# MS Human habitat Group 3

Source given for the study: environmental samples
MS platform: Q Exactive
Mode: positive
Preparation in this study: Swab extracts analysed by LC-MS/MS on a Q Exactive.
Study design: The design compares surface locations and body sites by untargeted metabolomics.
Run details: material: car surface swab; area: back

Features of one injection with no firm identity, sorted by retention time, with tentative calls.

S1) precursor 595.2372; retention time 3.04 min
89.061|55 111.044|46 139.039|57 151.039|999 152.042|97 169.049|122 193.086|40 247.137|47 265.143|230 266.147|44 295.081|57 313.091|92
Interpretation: Main product ions: 265.143 C15H21O4+, 151.039 C8H7O3+. Best ion formula, uncertain: C29H39O13+. Estimated probability 0.81.

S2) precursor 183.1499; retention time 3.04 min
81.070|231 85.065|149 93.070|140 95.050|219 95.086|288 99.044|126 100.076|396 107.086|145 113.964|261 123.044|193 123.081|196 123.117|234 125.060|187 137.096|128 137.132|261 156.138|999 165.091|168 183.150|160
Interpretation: Losses from the precursor: HCN to 156.138. C10H19N2O+; most likely C10H18N2O as [M+H]+. No structure assigned. A better scan would help confirm this. Estimated probability 0.72.

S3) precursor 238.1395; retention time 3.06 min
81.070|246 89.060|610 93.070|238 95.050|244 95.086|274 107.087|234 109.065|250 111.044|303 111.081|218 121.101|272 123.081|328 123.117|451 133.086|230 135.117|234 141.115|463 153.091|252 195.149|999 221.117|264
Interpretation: By mass alone: 121.101 C9H13+, 95.086 C7H11+, 93.070 C7H9+, 89.060 C4H9O2+, 81.070 C6H9+.

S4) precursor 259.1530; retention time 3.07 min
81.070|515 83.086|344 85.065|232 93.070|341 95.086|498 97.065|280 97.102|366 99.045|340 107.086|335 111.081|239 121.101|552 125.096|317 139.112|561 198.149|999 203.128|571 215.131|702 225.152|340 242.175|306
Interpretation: Losses from the precursor: C6H10O5 to 97.102. By mass alone: 121.101 C9H13+, 107.086 C8H11+, 99.045 C5H7O2+, 97.102 C7H13+, 95.086 C7H11+, 93.070 C7H9+, 83.086 C6H11+, 81.070 C6H9+.

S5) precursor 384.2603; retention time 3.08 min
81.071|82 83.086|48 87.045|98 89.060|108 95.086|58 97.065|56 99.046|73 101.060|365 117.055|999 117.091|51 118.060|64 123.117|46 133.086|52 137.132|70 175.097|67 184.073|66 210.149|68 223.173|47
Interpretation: By mass alone: 137.132 C10H17+, 117.055 C5H9O3+, 101.060 C5H9O2+, 97.065 C6H9O+, 95.086 C7H11+, 89.060 C4H9O2+, 87.045 C4H7O2+, 81.071 C6H9+.

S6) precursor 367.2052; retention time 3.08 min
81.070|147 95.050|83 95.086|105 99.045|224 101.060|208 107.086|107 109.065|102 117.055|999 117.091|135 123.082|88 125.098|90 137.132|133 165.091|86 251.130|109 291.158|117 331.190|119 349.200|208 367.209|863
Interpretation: By mass alone: 137.132 C10H17+, 117.055 C5H9O3+, 109.065 C7H9O+, 107.086 C8H11+, 101.060 C5H9O2+, 99.045 C5H7O2+, 95.086 C7H11+, 81.070 C6H9+.

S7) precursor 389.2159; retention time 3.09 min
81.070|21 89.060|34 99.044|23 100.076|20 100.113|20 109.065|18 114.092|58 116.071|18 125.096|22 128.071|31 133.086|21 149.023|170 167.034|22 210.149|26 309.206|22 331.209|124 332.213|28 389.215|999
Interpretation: By mass alone: 116.071 C5H10NO2+, 114.092 C6H12NO+, 109.065 C7H9O+, 100.113 C6H14N+, 100.076 C5H10NO+, 99.044 C5H7O2+, 89.060 C4H9O2+, 81.070 C6H9+.

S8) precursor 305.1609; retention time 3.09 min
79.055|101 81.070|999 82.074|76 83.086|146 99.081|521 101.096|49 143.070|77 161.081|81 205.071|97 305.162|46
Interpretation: By mass alone: 99.081 C6H11O+, 83.086 C6H11+, 81.070 C6H9+, 79.055 C6H7+. Candidate ion formulas, none certain: C14H25O7+ (89% of fragment height); C15H21N4O3+ (81% of fragment height).

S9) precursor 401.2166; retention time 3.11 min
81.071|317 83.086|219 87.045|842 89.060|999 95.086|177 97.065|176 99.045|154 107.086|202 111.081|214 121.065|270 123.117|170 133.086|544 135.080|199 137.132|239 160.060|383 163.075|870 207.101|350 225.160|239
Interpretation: C20H33O8+; most likely C20H32O8 as [M+H]+. No structure assigned. Estimated probability 0.82.

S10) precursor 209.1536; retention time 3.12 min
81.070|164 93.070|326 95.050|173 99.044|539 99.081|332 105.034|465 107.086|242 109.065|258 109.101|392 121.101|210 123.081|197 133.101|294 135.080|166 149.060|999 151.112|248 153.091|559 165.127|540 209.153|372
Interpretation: Losses from the precursor: C4H8 to 153.091. Peaks explained: 165.127 C11H17O+, 153.091 C9H13O2+, 109.101 C8H13+, 105.034 C7H5O+, 99.081 C6H11O+, 99.044 C5H7O2+. C13H21O2+; most likely C13H20O2 as [M+H]+. No structure assigned. Estimated probability 0.87.

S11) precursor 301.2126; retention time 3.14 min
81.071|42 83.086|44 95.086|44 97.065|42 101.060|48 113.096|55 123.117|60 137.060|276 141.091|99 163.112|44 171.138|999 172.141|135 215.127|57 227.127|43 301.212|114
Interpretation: Best ion formula, uncertain: C15H29N2O4+. This spectrum alone may not be enough to confirm it. Estimated probability 0.58.

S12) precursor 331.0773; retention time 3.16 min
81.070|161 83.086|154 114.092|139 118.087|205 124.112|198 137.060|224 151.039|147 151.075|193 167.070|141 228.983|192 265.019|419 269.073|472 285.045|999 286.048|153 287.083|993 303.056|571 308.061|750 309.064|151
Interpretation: By mass alone: 124.112 C8H14N+, 118.087 C5H12NO2+, 114.092 C6H12NO+, 83.086 C6H11+, 81.070 C6H9+.

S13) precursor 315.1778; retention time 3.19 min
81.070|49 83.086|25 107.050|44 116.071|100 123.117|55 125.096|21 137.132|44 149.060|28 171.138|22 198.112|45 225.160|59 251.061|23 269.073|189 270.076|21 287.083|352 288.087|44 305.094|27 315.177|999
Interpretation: By mass alone: 137.132 C10H17+, 123.117 C9H15+, 116.071 C5H10NO2+, 107.050 C7H7O+, 83.086 C6H11+, 81.070 C6H9+.

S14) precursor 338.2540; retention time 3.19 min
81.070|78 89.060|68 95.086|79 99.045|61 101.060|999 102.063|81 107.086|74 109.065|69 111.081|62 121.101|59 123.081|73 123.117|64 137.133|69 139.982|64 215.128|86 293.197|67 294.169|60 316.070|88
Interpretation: By mass alone: 137.133 C10H17+, 123.117 C9H15+, 109.065 C7H9O+, 107.086 C8H11+, 101.060 C5H9O2+, 95.086 C7H11+, 89.060 C4H9O2+, 81.070 C6H9+. Candidate ion formulas, none certain: C16H36NO6+ (77% of fragment height).

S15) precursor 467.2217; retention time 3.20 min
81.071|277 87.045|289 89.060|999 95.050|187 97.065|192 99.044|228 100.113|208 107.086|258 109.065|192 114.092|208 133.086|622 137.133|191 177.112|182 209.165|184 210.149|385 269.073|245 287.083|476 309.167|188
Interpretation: Best ion formula, uncertain: C22H36NaO9+. This ion alone may not settle the call. Estimated probability 0.58.
